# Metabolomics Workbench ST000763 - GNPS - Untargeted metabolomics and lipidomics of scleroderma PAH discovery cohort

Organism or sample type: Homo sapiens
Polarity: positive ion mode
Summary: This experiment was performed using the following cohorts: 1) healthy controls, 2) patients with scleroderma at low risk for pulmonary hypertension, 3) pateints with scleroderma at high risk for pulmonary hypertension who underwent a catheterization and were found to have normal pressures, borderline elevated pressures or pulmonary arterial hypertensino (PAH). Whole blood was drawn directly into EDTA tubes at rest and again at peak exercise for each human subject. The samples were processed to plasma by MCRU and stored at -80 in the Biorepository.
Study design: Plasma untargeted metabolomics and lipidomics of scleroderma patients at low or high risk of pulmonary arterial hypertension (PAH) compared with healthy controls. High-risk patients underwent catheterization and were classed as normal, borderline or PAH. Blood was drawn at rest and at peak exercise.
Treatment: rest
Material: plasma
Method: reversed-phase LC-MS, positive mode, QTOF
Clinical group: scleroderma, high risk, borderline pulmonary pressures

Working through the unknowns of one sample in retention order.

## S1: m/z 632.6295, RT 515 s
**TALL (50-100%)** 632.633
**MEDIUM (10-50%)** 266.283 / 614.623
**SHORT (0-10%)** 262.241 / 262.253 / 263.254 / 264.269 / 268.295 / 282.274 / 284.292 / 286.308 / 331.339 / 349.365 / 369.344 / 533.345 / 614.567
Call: Losses from the precursor: H2O to 614.623. Tentative formulas, best first: C42H82NO2+ 0.80. If C42H82NO2+: assigned ions: 614.623 C42H80NO+, 266.283 C18H36N+, 264.269 C18H34N+, 262.253 C18H32N+.

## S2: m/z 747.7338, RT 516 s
**TALL (50-100%)** 630.617 [C42H80NO2+]
**MEDIUM (10-50%)** 262.254 [C18H32N+] / 648.623 / 747.733 [C48H95N2O3+ precursor]
**SHORT (0-10%)** 184.074 / 264.269 / 612.607
Call: Tentatively the lipid Cer 48:3;O2 (C48H91NO3, [M+NH4]+). (p = 0.63)

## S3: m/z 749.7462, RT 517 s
**TALL (50-100%)** 632.633 [C42H82NO2+] / 650.643 [C42H84NO3+ loss of C6H13N]
**MEDIUM (10-50%)** 644.635 / 749.752 [C48H97N2O3+ precursor]
**SHORT (0-10%)** 88.112 / 264.264 / 282.275 / 370.352 / 433.313 / 631.615 / 662.656 / 708.365
Call: Tentatively the lipid Cer 48:2;O2 (C48H93NO3, [M+NH4]+). A better scan would help confirm this. (p = 0.55)

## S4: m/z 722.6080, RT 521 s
**TALL (50-100%)** 369.351 [C27H45+]
**MEDIUM (10-50%)** 705.496 / 722.615 [C47H80NO4+ precursor]
**SHORT (0-10%)** 135.116 / 161.131 / 189.162 / 301.215 [C20H29O2+] / 319.233 / 370.354 / 371.363 / 581.544 / 607.566 [C39H75O4+] / 669.554 / 681.357 / 705.572
Call: Likely formula C47H76O4 ([M+NH4]+, ion C47H80NO4+). Class: Steroids and steroid derivatives. A better scan would help confirm this. (p = 0.80)

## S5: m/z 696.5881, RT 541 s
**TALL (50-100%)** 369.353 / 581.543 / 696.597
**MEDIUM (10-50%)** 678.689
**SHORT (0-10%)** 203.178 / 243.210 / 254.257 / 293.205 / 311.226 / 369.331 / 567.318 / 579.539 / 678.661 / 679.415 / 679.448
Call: Ion formula probably C45H78NO4+.

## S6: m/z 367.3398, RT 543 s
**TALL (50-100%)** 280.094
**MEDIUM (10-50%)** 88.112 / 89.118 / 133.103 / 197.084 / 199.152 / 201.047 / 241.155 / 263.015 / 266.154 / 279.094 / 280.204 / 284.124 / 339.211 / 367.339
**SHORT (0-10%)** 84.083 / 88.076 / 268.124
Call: By mass alone: 88.112 C5H14N+, 88.076 C4H10NO+.

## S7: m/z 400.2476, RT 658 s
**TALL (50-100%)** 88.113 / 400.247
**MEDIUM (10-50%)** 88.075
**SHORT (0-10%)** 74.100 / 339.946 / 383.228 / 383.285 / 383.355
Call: Tentative formulas, best first: C24H34NO4+ 0.60. Top candidate: [M+H]+ of C24H33NO4. If C24H34NO4+: main product ions: 88.113 C5H14N+, 88.075 C4H10NO+.

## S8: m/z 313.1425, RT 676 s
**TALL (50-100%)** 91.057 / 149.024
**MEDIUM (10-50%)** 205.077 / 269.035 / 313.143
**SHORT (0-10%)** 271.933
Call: Ion formula C19H21O4+; adduct and structure open. A better scan would help confirm this.

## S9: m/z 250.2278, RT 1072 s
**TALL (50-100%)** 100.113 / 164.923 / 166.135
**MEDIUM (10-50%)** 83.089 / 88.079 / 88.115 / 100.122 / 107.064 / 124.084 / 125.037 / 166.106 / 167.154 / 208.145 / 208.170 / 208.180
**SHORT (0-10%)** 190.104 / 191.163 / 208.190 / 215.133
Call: Losses from the precursor: C3H6 to 208.180. By mass alone: 167.154 C10H19N2+, 100.113 C6H14N+.

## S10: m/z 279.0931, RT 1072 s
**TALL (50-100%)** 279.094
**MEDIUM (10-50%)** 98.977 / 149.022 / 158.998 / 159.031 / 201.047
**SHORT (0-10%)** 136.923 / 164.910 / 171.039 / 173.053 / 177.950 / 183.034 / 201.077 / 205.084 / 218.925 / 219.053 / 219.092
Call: Likely Triphenylphosphine oxide, O=P(c1ccccc1)(c1ccccc1)c1ccccc1 or a close isomer (C18H15OP, [M+H]+).

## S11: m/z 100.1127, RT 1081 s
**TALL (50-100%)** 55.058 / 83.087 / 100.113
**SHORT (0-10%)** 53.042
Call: Ion formula C6H14N+; adduct and structure open.

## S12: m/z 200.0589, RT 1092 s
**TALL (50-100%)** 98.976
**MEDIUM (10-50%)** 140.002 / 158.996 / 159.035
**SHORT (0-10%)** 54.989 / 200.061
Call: Reads as calcium adduct ion (CaC7H14NO3+). (p = 0.58)

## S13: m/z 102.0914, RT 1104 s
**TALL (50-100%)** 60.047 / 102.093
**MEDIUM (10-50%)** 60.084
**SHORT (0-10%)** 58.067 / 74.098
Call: Ion formula probably C5H12NO+.
